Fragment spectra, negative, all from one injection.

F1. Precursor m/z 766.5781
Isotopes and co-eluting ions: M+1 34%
minor (≤ 15 %): m/z 140.011 [C2H7NO4P-]	319.266 [C21H35O2-]	450.296
moderate (15–50 %): m/z 283.266 [C18H35O2-]	303.235 [C20H31O2-]
major (> 50 %): m/z 305.249 [C20H33O2-]	321.282 [C21H37O2-]	333.281 [C22H37O2-]	347.297 [C23H39O2-]	766.578 [C44H81NO7P- precursor]
Annotation: Likely formula C44H82NO7P ([M-H]-, ion C44H81NO7P-). (p = 0.78). Retention 12.4 min. Energy setting: 25.

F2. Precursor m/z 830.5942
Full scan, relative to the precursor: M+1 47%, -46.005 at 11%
minor (≤ 15 %): m/z 168.043 [C4H11NO4P-]	279.234 [C18H31O2-]	281.214	293.247	307.265 [C20H35O2-]	506.326 [C25H49NO7P-]	743.566
moderate (15–50 %): m/z 321.281 [C21H37O2-]
major (> 50 %): m/z 281.250 [C18H33O2-]	770.611
Annotation: Best ion formula, uncertain: C45H85NO10P-. (p = 0.74). Retention 12.2 min. Energy setting: 25.

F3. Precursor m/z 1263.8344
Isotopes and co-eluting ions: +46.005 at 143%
minor (≤ 15 %): m/z 89.024	101.024 [C4H5O3-]	126.056	138.055	142.051 [C6H8NO3-]	168.067	170.046 [C7H8NO4-]
moderate (15–50 %): m/z 87.008	1263.836 [C65H119N2O21- precursor]
major (> 50 %): m/z 290.089 [C11H16NO8-]
Annotation: Likely formula C65H120N2O21 ([M-H]-, ion C65H119N2O21-). (p = 0.93). Retention 12.1 min. Energy setting: 25.
Structure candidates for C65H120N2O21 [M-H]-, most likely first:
- GM3 d18:1/24:0, CCCCCCCCCCCCCC=CC(O)C(COC1OC(CO)C(OC2OC(CO)C(O)C(OC3(C(=O)O)CC(O)C(NC(C)=O)C(C(O)C(O)CO)O3)C2O)C(O)C1O)NC(=O)CCCCCCCCCCCCCCCCCCCCCCC 0.28
- GM3 d20:1/22:0, CCCCCCCCCCCCCCCC=CC(O)C(COC1OC(CO)C(OC2OC(CO)C(O)C(OC3(C(=O)O)CC(O)C(NC(C)=O)C(C(O)C(O)CO)O3)C2O)C(O)C1O)NC(=O)CCCCCCCCCCCCCCCCCCCCC 0.10
- other 0.62

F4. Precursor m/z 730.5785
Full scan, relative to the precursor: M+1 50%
minor (≤ 15 %): m/z 267.235	283.264 [C18H35O2-]	474.339	492.350
moderate (15–50 %): m/z 281.249 [C18H33O2-]	730.576 [C41H81NO7P- precursor]
major (> 50 %): m/z 255.234 [C16H31O2-]
Annotation: Likely formula C41H82NO7P ([M-H]-, ion C41H81NO7P-). Likely class: Glycerophospholipids. (p = 0.93). Retention 12.3 min. Energy setting: 25.

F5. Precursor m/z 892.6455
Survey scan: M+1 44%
minor (≤ 15 %): m/z 138.179	283.244 [C21H31-]	285.261	303.234 [C20H31O2-]	358.186	520.382
moderate (15–50 %): m/z 327.235 [C22H31O2-]	357.282 [C24H37O2-]
major (> 50 %): m/z 329.250 [C22H33O2-]	832.625 [C49H87NO7P-]
Annotation: Tentatively the lipid PC O-42:6 (C50H90NO7P, [M+HCOO]-). (p = 0.57). Retention 12.4 min. Energy setting: 25.

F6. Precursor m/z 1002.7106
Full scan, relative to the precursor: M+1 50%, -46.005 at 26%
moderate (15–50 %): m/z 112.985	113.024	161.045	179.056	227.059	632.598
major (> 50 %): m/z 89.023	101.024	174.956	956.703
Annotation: Composition C54H100NO15-; not identified further. This scan alone may not settle the call. Retention 12.3 min. Energy setting: 25.

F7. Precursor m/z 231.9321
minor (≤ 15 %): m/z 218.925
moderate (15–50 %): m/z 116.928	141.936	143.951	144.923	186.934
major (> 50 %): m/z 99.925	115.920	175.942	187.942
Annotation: Likely inorganic or metal-containing ion. (p = 0.80). Retention 12.2 min. Energy setting: 25.

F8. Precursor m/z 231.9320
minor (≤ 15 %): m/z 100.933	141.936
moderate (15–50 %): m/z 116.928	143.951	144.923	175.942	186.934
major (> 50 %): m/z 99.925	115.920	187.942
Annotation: Likely inorganic or metal-containing ion. (p = 0.80). Retention 12.3 min. Energy setting: 25.

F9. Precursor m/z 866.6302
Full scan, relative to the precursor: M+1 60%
minor (≤ 15 %): m/z 259.244 [C19H31-]	305.251	331.267	502.374	520.380	803.156
moderate (15–50 %): m/z 806.610 [C47H85NO7P-]
major (> 50 %): m/z 303.234 [C20H31O2-]
Annotation: Tentatively the lipid PC O-40:5 (C48H88NO7P, [M+HCOO]-). (p = 0.58). Retention 12.3 min. Energy setting: 25.

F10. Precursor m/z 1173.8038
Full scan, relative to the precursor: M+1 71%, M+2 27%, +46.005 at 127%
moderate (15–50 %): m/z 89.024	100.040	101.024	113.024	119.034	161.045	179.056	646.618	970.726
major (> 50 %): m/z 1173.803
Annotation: Composition C62H113N2O18-; not identified further. Retention 12.4 min. Energy setting: 25.

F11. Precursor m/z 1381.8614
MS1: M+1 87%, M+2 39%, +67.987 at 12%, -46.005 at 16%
moderate (15–50 %): m/z 89.024 [C3H5O3-]	100.040 [C4H6NO2-]	119.034 [C4H7O4-]	143.035 [C6H7O4-]	179.056 [C6H11O6-]	220.083 [C8H14NO6-]
major (> 50 %): m/z 101.024 [C4H5O3-]	113.024	161.046 [C6H9O5-]	1335.869
Annotation: Composition C69H125N2O25-; not identified further. Likely class: Sphingolipids. (p = 0.95). Retention 12.2 min. Energy setting: 25.

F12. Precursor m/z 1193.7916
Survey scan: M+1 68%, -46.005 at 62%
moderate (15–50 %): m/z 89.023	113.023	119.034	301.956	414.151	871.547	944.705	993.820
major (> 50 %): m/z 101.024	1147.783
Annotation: Composition C61H113N2O20-; not identified further. This scan alone may not settle the call. Retention 12.4 min. Energy setting: 25.

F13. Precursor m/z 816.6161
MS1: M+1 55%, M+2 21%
minor (≤ 15 %): m/z 78.958	283.265 [C18H35O2-]	311.296 [C20H39O2-]	339.328 [C22H43O2-]	447.291 [C30H39O3-]
moderate (15–50 %): m/z 152.995	729.546 [C41H78O8P-]
major (> 50 %): m/z 281.250 [C18H33O2-]	309.281 [C20H37O2-]	756.594 [C43H83NO7P-]
Annotation: Tentatively the lipid PC O-36:2 (C44H86NO7P, [M+HCOO]-). (p = 0.51). Retention 12.1 min. Energy setting: 25.

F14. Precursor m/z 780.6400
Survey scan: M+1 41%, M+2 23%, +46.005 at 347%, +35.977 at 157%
minor (≤ 15 %): m/z 333.283	361.304	492.349
moderate (15–50 %): m/z 101.024	113.024 [C5H5O3-]	119.034 [C4H7O4-]	360.301
major (> 50 %): m/z 89.024	305.250 [C20H33O2-]	618.585 [C40H76NO3-]
Annotation: Likely formula C46H87NO8 ([M-H]-, ion C46H86NO8-). This scan alone may not settle the call. (p = 0.86). Retention 12.0 min. Energy setting: 25.

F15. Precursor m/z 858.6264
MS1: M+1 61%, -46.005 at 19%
minor (≤ 15 %): m/z 279.234 [C18H31O2-]	301.949	335.297 [C22H39O2-]
moderate (15–50 %): m/z 112.985	168.043 [C4H11NO4P-]	283.265 [C18H35O2-]	309.281 [C20H37O2-]
major (> 50 %): m/z 281.250 [C18H33O2-]	307.265 [C20H35O2-]	798.645
Annotation: Composition C47H89NO10P-; not identified further. (p = 0.97). Retention 12.2 min. Energy setting: 25.

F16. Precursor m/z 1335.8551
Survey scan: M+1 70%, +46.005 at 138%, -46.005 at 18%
moderate (15–50 %): m/z 119.034 [C4H7O4-]	646.619	808.671	970.726 [C57H98N2O10-•]
major (> 50 %): m/z 89.024	101.024	113.024 [C5H5O3-]	161.045 [C6H9O5-]	179.056 [C6H11O6-]	1335.851 [C68H123N2O23- precursor]
Annotation: Best ion formula, uncertain: C68H123N2O23-. (p = 0.86). Retention 12.2 min. Energy setting: 25.

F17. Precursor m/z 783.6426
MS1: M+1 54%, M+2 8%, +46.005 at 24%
minor (≤ 15 %): m/z 78.958	255.234 [C16H31O2-]	281.250 [C18H33O2-]	282.254	305.249 [C20H33O2-]	306.252	309.281 [C20H37O2-]	310.284
moderate (15–50 %): m/z 168.043 [C4H11NO4P-]
major (> 50 %): m/z 783.641 [C45H88N2O6P- precursor]
Annotation: Probably SM 40:2;O2, C45H89N2O6P, as [M-H]-. (p = 0.87). Retention 12.3 min. Energy setting: 25.

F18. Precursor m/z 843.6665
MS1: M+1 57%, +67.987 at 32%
minor (≤ 15 %): m/z 78.958	152.995	281.249	301.905	305.251	306.254	337.313	756.568
moderate (15–50 %): m/z 168.043 [C4H11NO4P-]
major (> 50 %): m/z 783.641 [C45H88N2O6P-]
Annotation: Probably SM 41:2;O2, C46H91N2O6P, as [M+HCOO]-. (p = 0.85). Retention 12.1 min. Energy setting: 25.

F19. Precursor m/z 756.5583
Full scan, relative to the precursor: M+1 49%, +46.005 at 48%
minor (≤ 15 %): m/z 119.035 [C4H7O4-]	279.234 [C18H31O2-]	295.265 [C19H35O2-]	301.954	594.575	637.542
moderate (15–50 %): m/z 283.265 [C18H35O2-]	309.281 [C20H37O2-]
major (> 50 %): m/z 281.249 [C18H33O2-]	293.249 [C19H33O2-]
Annotation: Likely formula C42H80NO8P ([M-H]-, ion C42H79NO8P-). (p = 0.96). Retention 12.1 min. Energy setting: 25.

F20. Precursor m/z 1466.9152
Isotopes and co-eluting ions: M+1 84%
minor (≤ 15 %): m/z 89.023	100.040	113.024 [C3H3N3O2-•]	119.034	301.901	1175.825
moderate (15–50 %): m/z 101.024	1466.916 [C73H132N3O26- precursor]
major (> 50 %): m/z 87.008	290.089 [C11H16NO8-]
Annotation: [M-H]- of C73H133N3O26; a weak lead is GM2 d20:1/22:0, CCCCCCCCCCCCCCCC=CC(O)C(COC1OC(CO)C(OC2OC(CO)C(OC3OC(CO)C(O)C(O)C3NC(C)=O)C(OC3(C(=O)O)CC(O)C(NC(C)=O)C(C(O)C(O)CO)O3)C2O)C(O)C1O)NC(=O)CCCCCCCCCCCCCCCCCCCCC or something close to it. Likely class: Sphingolipids. (p = 0.52). Retention 12.2 min. Energy setting: 25.
Structure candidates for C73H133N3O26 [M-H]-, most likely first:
- GM2 d18:1/24:0, CCCCCCCCCCCCCC=CC(O)C(COC1OC(CO)C(OC2OC(CO)C(OC3OC(CO)C(O)C(O)C3NC(C)=O)C(OC3(C(=O)O)CC(O)C(NC(C)=O)C(C(O)C(O)CO)O3)C2O)C(O)C1O)NC(=O)CCCCCCCCCCCCCCCCCCCCCCC 0.30
- GM2 d20:1/22:0, CCCCCCCCCCCCCCCC=CC(O)C(COC1OC(CO)C(OC2OC(CO)C(OC3OC(CO)C(O)C(O)C3NC(C)=O)C(OC3(C(=O)O)CC(O)C(NC(C)=O)C(C(O)C(O)CO)O3)C2O)C(O)C1O)NC(=O)CCCCCCCCCCCCCCCCCCCCC 0.14
- other 0.56

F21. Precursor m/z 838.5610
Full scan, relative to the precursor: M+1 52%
minor (≤ 15 %): m/z 196.038	253.219	320.355	506.330	548.190	821.796
moderate (15–50 %): m/z 309.281 [C20H37O2-]	770.573 [C43H81NO8P-]
major (> 50 %): m/z 281.250 [C18H33O2-]
Annotation: Best ion formula, uncertain: C44H82NNaO10P-. Another ion of the same compound would help confirm this. (p = 0.53). Retention 12.1 min. Energy setting: 25.

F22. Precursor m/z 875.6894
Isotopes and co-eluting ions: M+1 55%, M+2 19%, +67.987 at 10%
minor (≤ 15 %): m/z 78.958	102.956	282.253
moderate (15–50 %): m/z 168.043 [C4H11NO4P-]
major (> 50 %): m/z 815.667 [C46H92N2O7P-]
Annotation: Probably SM 42:1;O3, C47H95N2O7P, as [M+HCOO]-. (p = 0.85). Retention 12.3 min. Energy setting: 25.

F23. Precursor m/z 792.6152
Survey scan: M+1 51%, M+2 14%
minor (≤ 15 %): m/z 476.352	494.364 [C25H53NO6P-]
moderate (15–50 %): m/z 732.594 [C41H83NO7P-]
major (> 50 %): m/z 255.234 [C16H31O2-]
Annotation: Tentatively the lipid PC O-34:0 (C42H86NO7P, [M+HCOO]-). (p = 0.68). Retention 12.3 min. Energy setting: 25.

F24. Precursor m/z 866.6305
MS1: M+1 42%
minor (≤ 15 %): m/z 93.130	102.895	145.983	217.795	259.244 [C19H31-]	331.263	520.380 [C27H55NO6P-]	620.871
moderate (15–50 %): m/z 806.609 [C47H85NO7P-]
major (> 50 %): m/z 303.234 [C20H31O2-]
Annotation: Tentatively the lipid PC O-40:5 (C48H88NO7P, [M+HCOO]-). (p = 0.57). Retention 12.2 min. Energy setting: 25.

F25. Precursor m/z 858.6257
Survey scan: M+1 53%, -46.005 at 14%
minor (≤ 15 %): m/z 78.958 [O3P-]	112.985	279.235	283.265 [C18H35O2-]	335.298
moderate (15–50 %): m/z 168.043 [C4H11NO4P-]	307.264	309.281 [C20H37O2-]
major (> 50 %): m/z 281.250 [C18H33O2-]	798.659
Annotation: Composition C47H89NO10P-; not identified further. Likely class: Glycerophospholipids. (p = 0.94). Retention 12.4 min. Energy setting: 25.

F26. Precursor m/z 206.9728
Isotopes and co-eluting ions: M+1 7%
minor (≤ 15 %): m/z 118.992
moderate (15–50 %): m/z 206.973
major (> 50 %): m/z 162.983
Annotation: Likely inorganic or metal-containing ion. (p = 0.80). Retention 12.2 min. Energy setting: 25.

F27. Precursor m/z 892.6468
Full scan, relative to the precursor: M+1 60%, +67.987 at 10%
minor (≤ 15 %): m/z 283.243 [C21H31-]	285.259 [C21H33-]	520.379 [C27H55NO6P-]	522.394 [C27H57NO6P-]
moderate (15–50 %): m/z 303.233	327.235 [C22H31O2-]	357.283	892.655 [C51H91NO9P- precursor]
major (> 50 %): m/z 329.250 [C22H33O2-]	832.626 [C49H87NO7P-]
Annotation: Tentatively the lipid PC O-42:6 (C50H90NO7P, [M+HCOO]-). (p = 0.57). Retention 12.3 min. Energy setting: 25.

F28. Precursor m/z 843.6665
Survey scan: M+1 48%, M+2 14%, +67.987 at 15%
minor (≤ 15 %): m/z 78.958	281.250 [C18H33O2-]	309.281 [C20H37O2-]	310.285	335.297	336.300
moderate (15–50 %): m/z 168.043 [C4H11NO4P-]
major (> 50 %): m/z 783.640 [C45H88N2O6P-]
Annotation: Probably SM 41:2;O2, C46H91N2O6P, as [M+HCOO]-. (p = 0.86). Retention 12.3 min. Energy setting: 25.

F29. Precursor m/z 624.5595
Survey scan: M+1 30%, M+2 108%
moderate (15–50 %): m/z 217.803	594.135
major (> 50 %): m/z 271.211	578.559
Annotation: Best ion formula, uncertain: C38H74NO5-. Much of the strong signal is not assigned to this ion. Retention 12.3 min. Energy setting: 25.

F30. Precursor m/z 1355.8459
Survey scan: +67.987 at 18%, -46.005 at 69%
moderate (15–50 %): m/z 101.024 [C4H5O3-]	119.035 [C4H7O4-]	161.045 [C6H9O5-]	183.113	250.760	295.144 [C15H21NO5-•]	788.431
major (> 50 %): m/z 89.024 [C3H5O3-]	113.024 [C5H5O3-]	1309.845
Annotation: Best ion formula, uncertain: C67H123N2O25-. (p = 0.72). Retention 12.2 min. Energy setting: 25.

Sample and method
Sample origin: Homo sapiens
MS platform: ABI Sciex 6600 TripleTOF
Strain: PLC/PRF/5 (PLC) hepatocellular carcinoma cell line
Material: Cultured cells
Genotype: wild type
Sample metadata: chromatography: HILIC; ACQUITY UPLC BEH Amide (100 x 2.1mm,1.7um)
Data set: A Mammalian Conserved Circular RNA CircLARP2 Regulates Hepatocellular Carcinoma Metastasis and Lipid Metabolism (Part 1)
